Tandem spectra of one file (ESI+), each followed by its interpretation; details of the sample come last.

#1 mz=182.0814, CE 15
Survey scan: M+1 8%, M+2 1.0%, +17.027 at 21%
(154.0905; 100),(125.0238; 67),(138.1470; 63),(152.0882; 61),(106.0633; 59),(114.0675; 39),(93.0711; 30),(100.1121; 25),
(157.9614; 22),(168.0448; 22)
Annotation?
Tentative composition C9H12NO3+. This scan alone may not settle the call. RT = 13.7 min

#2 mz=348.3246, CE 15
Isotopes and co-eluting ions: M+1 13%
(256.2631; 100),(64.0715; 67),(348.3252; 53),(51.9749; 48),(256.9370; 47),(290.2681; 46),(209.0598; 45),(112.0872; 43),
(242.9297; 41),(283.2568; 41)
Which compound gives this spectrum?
Tentative composition C23H42NO+. The call may need more than this one scan. Some main peaks are unassigned, so the spectrum may be mixed. RT = 13.9 min

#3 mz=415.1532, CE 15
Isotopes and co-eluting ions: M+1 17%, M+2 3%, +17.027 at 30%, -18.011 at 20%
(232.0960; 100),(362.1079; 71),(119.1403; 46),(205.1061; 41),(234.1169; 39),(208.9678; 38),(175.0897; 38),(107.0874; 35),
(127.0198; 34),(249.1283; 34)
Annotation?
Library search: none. No confident formula. RT = 13.9 min

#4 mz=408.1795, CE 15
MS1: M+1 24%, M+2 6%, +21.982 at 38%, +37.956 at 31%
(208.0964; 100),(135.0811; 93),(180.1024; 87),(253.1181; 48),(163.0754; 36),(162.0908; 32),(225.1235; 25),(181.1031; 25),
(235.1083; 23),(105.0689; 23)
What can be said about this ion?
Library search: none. Formula candidates: C16H30N3O7S+ (score 0.14, explains 82%). RT = 14.0 min

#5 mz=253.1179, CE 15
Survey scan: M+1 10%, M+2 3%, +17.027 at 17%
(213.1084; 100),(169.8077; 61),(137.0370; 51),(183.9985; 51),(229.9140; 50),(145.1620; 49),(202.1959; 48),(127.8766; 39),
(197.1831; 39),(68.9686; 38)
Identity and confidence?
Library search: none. No confident formula. RT = 14.2 min

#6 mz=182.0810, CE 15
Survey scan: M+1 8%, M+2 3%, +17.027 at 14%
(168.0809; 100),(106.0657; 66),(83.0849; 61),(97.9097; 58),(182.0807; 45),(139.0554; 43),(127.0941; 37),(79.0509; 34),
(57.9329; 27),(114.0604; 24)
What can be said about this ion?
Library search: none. No confident formula. By mass alone: 83.0849 C6H11+. RT = 14.6 min

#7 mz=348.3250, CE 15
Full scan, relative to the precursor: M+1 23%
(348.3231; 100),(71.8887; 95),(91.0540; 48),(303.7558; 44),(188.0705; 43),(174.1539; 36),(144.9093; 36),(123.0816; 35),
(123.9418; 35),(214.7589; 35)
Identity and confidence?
Tentative composition C23H42NO+. The call may need more than this one scan. Some main peaks are unassigned, so the spectrum may be mixed. RT = 14.6 min

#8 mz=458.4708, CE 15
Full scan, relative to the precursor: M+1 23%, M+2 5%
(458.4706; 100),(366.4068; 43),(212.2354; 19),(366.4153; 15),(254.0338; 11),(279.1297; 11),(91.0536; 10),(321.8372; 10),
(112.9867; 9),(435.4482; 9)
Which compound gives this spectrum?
C32H60N+; most likely C32H60N as [M]+. No structure assigned. RT = 15.0 min

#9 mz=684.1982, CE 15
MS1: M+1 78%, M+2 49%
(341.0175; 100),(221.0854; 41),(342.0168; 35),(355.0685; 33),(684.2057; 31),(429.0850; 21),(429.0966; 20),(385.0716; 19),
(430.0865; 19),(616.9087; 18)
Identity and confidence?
Reads as siloxane background ion. This scan alone may not settle the call. (p = 0.93). RT = 15.0 min

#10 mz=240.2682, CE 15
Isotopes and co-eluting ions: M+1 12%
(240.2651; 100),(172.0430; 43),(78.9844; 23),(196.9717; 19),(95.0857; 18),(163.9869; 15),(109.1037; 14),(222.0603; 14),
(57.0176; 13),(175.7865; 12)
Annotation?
Composition C16H34N+; not identified further. Possibly formed in the source. RT = 15.0 min

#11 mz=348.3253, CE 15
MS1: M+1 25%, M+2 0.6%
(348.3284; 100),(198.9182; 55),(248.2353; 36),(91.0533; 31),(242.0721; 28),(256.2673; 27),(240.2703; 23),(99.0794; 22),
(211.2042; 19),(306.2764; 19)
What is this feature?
Tentative composition C23H42NO+. The call may need more than this one scan. Some main peaks are unassigned, so the spectrum may be mixed. RT = 15.2 min

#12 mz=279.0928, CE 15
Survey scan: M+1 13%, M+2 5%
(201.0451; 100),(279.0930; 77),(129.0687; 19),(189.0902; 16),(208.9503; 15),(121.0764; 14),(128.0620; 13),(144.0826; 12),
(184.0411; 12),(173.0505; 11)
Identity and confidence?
[M+H]+ of C18H15OP; best candidate, uncertain: Triphenylphosphine oxide, O=P(c1ccccc1)(c1ccccc1)c1ccccc1. (p = 0.62). RT = 15.2 min.
Ranked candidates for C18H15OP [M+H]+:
Triphenylphosphine oxide, O=P(c1ccccc1)(c1ccccc1)c1ccccc1, p=0.62
2-diphenylphosphanylphenol, Oc1ccccc1P(c1ccccc1)c1ccccc1, p=0.03
other, p=0.35
Peak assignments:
201.0451 = C12H10OP+ loss of C6H6
279.0930 = C18H16OP+ (precursor)

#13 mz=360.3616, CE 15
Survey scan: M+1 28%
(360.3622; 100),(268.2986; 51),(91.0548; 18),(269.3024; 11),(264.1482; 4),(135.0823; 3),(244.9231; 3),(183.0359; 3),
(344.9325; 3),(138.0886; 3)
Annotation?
[M]+ of C25H46N; a weak lead is Cetalkonium, CCCCCCCCCCCCCCCC[N+](C)(C)Cc1ccccc1 or something close to it. Likely class: Benzene and substituted derivatives. This scan alone may not settle the call. (p = 0.58). RT = 15.3 min.
Ranked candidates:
Cetalkonium, CCCCCCCCCCCCCCCC[N+](C)(C)Cc1ccccc1 as [M]+, p=0.58
N-benzyloctadecan-1-amine, CCCCCCCCCCCCCCCCCCNCc1ccccc1 as [M+H]+, p=0.03
benzyl-ethyl-methyl-pentadecylazanium, CCCCCCCCCCCCCCC[N+](C)(CC)Cc1ccccc1 as [M]+, p=0.03
other, p=0.36
Peak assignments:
91.0548 = C7H7+
268.2986 = C18H38N+ loss of C7H8
360.3622 = C25H46N+ (precursor)

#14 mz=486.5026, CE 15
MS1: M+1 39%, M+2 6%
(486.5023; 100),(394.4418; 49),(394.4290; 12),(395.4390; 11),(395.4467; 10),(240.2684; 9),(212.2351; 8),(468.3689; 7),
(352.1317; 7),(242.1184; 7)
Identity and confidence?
Tentative composition C34H64N+. The call may need more than this one scan. RT = 15.3 min

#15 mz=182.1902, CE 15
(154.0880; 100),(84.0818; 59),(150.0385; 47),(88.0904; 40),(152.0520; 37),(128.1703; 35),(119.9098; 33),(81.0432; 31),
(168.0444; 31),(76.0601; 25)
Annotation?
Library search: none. No confident formula. By mass alone: 84.0818 C5H10N+. Possible markers: 84.0818 (lysine or pipecolate immonium). The spectrum may be mixed. RT = 15.4 min

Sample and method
MS platform: Waters SYNAPT G2-S
